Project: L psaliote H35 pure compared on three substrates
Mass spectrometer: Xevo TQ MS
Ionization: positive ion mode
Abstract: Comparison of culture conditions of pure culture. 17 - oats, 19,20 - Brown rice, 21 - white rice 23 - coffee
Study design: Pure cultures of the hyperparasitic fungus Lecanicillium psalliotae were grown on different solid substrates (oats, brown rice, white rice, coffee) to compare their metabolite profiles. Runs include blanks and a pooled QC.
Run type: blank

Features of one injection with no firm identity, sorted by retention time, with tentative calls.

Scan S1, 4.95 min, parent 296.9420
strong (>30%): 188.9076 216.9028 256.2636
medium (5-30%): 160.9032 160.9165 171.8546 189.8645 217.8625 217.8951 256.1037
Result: Reads as inorganic or metal-containing ion. (p = 0.65)

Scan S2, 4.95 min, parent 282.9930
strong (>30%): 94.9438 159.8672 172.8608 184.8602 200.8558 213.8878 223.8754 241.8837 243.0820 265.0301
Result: Reads as inorganic or metal-containing ion. (p = 0.65)

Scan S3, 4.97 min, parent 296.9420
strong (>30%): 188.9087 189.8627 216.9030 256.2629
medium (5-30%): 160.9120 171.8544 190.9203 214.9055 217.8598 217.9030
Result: Reads as inorganic or metal-containing ion. (p = 0.65)

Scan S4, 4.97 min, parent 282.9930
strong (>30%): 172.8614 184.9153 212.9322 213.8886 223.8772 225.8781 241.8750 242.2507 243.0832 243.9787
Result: Reads as inorganic or metal-containing ion. (p = 0.65)

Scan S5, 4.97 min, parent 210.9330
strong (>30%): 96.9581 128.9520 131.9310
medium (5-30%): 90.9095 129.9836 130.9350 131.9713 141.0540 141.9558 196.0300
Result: Reads as inorganic or metal-containing ion. (p = 0.65)

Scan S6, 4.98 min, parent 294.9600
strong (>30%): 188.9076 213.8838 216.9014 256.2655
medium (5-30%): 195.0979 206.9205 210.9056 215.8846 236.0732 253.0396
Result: Reads as inorganic or metal-containing ion. (p = 0.65)

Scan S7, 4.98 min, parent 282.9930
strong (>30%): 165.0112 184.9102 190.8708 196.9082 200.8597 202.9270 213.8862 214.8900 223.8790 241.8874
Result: Reads as inorganic or metal-containing ion. (p = 0.65)

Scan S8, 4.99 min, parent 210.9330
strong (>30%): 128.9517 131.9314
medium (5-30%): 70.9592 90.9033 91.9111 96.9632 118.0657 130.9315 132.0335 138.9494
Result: Reads as inorganic or metal-containing ion. (p = 0.65)
